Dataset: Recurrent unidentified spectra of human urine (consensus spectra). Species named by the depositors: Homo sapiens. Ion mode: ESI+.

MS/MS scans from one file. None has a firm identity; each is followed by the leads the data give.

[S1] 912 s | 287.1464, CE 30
287.1463 100 precursor
215.1253 56 C9H20NaO4+ (loss of C3H4O2)
227.0957 1
159.0805 1
85.0283 1
222.8994 1
Assignment: [M+Na]+ of C12H24O6; best candidate, uncertain: 3-[2-[2-(2-propoxyethoxy)ethoxy]ethoxy]propanoic acid, CCCOCCOCCOCCOCCC(=O)O. Estimated probability 0.51.
Possible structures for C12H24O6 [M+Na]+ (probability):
51% 3-[2-[2-(2-propoxyethoxy)ethoxy]ethoxy]propanoic acid, CCCOCCOCCOCCOCCC(=O)O
3% 3-[2-[2-(2-hydroxypropoxy)propoxy]propoxy]propanoic acid, CC(O)COC(C)COC(C)COCCC(=O)O
3% CC(O)COC(C)COC(C)COC(C)C(=O)O (in silico)
43% not listed

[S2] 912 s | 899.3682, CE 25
464.2032 100 C22H30N3O8+
344.1609 90 C18H22N3O4+
446.1925 29 C22H28N3O7+
428.1822 27 C22H26N3O6+
410.1714 17 C22H24N3O5+
70.0653 12 C4H8N+
349.1398 11 C17H21N2O6+
321.1448 10 C16H21N2O5+
292.1183 10 C15H18NO5+
247.1081 9 C13H15N2O3+
331.1293 8 C17H19N2O5+
258.1127 8 C15H16NO3+
400.1507 7 C20H22N3O6+
276.1232 7 C15H18NO4+
367.1503 6 C17H23N2O7+
294.1338 6 C15H20NO5+
313.1189 6 C17H17N2O4+
298.1189 6 C16H16N3O3+
392.1612 6 C22H22N3O4+
348.1712 6 C21H22N3O2+
233.1076 5 C16H13N2+
436.1714 5
156.0810 5 C11H10N+
274.1077 5 C15H16NO4+
372.1561 4 C19H22N3O5+
251.1181 4 C16H15N2O+
431.1931 3
469.1724 3
270.1242 3
288.1345 2
185.0922 2
240.1011 2
296.0922 2
326.1504 2
236.1068 2
398.1714 2
Assignment: Best ion formula, uncertain: C42H55N6O16+. A better scan would help confirm this. Estimated probability 0.71.

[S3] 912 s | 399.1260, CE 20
223.0941 100 C10H16NaO4+
399.1262 10 precursor
Assignment: C16H24NaO10+; most likely C16H24O10 as [M+Na]+. No structure assigned. Another ion of the same compound would help confirm this. Estimated probability 0.90.

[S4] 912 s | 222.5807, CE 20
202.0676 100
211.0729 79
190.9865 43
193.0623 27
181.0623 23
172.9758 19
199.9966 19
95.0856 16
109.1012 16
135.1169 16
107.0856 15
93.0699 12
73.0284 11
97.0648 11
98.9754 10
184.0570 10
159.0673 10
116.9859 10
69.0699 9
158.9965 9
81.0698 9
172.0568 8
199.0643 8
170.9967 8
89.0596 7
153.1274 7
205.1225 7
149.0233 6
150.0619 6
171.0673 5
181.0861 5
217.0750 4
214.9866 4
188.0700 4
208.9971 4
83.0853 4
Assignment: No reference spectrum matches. Formula: undetermined.

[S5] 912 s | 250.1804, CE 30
250.1803 100 precursor
80.0497 46 C5H6N+
58.0653 9 C3H8N+
69.0701 7 C5H9+
226.9283 2
83.0855 2 C6H11+
135.1167 1
55.0542 1
97.0648 1
107.0856 1
204.1020 1
198.9232 1
224.9271 1
207.9821 1
189.9718 1
227.9255 1
84.9598 1
Assignment: [M]+ of C15H24NO2; best candidate, uncertain: 10-pyridin-1-ium-1-yldecanoic acid, O=C(O)CCCCCCCCC[n+]1ccccc1. Estimated probability 0.54.
Possible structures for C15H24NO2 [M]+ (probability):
54% 10-pyridin-1-ium-1-yldecanoic acid, O=C(O)CCCCCCCCC[n+]1ccccc1
46% not listed

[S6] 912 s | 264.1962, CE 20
58.0653 100 C3H8N+
264.1961 15 precursor
241.0750 2
241.0384 1
Assignment: [M+H]+ of C16H25NO2; best candidate, uncertain: Tramadol, COc1cccc(C2(O)CCCCC2CN(C)C)c1. Estimated probability 0.53.
Possible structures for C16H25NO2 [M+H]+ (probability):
53% Tramadol, COc1cccc(C2(O)CCCCC2CN(C)C)c1
11% Desvenlafaxine, CN(C)CC(c1ccc(O)cc1)C1(O)CCCCC1
5% CC1CCCC(CN(C)C)C1(O)c1cccc(O)c1
4% CC1CCC(CN(C)C)C(O)(c2cccc(O)c2)C1
27% not listed

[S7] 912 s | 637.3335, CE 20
637.3332 100 precursor
443.2907 30 C26H39N2O4+
84.0808 7 C5H10N+
591.3273 6 C31H47N2O9+ (loss of CH2O2)
397.2851 2 C25H37N2O2+
461.3012 1
141.0179 1
461.2215 1
Assignment: Best ion formula, uncertain: C32H49N2O11+. Estimated probability 0.55.

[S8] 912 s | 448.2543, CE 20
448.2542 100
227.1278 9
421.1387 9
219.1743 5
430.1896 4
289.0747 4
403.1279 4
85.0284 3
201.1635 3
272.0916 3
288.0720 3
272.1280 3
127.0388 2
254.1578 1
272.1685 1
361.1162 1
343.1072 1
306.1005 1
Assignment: Best ion formula, uncertain: C21H38NO9+. A better scan would help confirm this.

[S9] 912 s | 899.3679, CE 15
464.2030 100
344.1608 12 C18H22N3O4+
446.1919 8
436.1716 4
428.1817 3
276.1232 2
410.1723 2
400.1503 2
321.1449 1
Assignment: Best ion formula, uncertain: C42H55N6O16+. A better scan would help confirm this. Estimated probability 0.71.

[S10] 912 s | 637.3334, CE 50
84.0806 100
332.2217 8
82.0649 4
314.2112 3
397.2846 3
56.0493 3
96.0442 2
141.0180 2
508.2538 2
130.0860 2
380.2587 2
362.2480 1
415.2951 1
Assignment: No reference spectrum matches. Candidate ion formulas, none certain: C32H49N2O11+, score 0.33. Fragments with one fitting formula: 84.0806 C5H10N+. Possible markers: 84.0806 (lysine or pipecolate immonium).

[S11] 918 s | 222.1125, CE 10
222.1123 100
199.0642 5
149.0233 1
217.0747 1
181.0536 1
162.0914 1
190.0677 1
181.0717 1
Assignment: Ion formula C12H16NO3+; adduct and structure open. A better scan would help confirm this.

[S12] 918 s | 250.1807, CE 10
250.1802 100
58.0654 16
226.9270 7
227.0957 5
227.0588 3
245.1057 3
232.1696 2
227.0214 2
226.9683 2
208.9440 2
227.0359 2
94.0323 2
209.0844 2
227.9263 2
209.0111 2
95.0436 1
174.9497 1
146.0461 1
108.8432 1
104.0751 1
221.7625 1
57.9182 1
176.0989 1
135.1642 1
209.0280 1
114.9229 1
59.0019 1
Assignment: [M+H]+ of C15H23NO2; best candidate, uncertain: N,O-Desmethyltramadol, CN(C)CC1CCCCC1(O)c1cccc(O)c1.

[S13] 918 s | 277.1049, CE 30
259.0941 100 C13H16NaO4+ (loss of H2O)
159.0919 45
188.0704 31
85.0286 26 C4H5O2+
130.0652 21
135.1167 21 C10H15+
231.1128 18
132.0806 13
215.1041 12 C12H16NaO2+ (loss of CH2O3)
277.1045 11 precursor
148.9895 10
93.0698 9 C7H9+
146.0600 9
232.0706 8
231.1742 8
199.1120 7
97.0648 7 C6H9O+
125.0232 7 C6H5O3+
95.0856 7 C7H11+
107.0856 7 C8H11+
241.1233 6
121.1010 6 C9H13+
135.0804 6 C9H11O+
187.0864 6
84.9598 6
177.1271 6
170.0602 6
123.0804 6 C8H11O+
160.0760 6
133.1011 5 C10H13+
235.0371 5
187.0417 5
125.0597 5 C7H9O2+
213.1014 5
131.0858 5 C10H11+
251.0796 5
Assignment: C13H18NaO5+; most likely C13H18O5 as [M+Na]+. No structure assigned. A better scan would help confirm this. Estimated probability 0.85.

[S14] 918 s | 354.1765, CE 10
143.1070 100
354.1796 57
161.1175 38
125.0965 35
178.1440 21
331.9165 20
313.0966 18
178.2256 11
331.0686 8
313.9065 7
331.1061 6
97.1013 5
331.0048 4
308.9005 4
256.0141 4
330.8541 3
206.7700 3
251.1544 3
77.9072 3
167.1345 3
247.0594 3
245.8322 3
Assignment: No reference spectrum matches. Candidate ion formulas, none certain: C14H28NO9+, score 0.35. Precursor loses C6H8O6 to 178.1440. Fragments with one fitting formula: 161.1175 C8H17O3+, 143.1070 C8H15O2+, 125.0965 C8H13O+, 97.1013 C7H13+.

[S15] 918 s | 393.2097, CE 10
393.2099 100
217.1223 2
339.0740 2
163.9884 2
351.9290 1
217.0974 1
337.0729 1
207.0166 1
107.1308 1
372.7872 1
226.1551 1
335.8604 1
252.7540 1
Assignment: Best ion formula, uncertain: C16H34NaO9+. Another ion of the same compound would help confirm this.

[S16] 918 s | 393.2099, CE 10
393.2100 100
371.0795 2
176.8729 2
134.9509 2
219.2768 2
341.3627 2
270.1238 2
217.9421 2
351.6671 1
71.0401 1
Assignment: Best ion formula, uncertain: C16H34NaO9+. Another ion of the same compound would help confirm this.
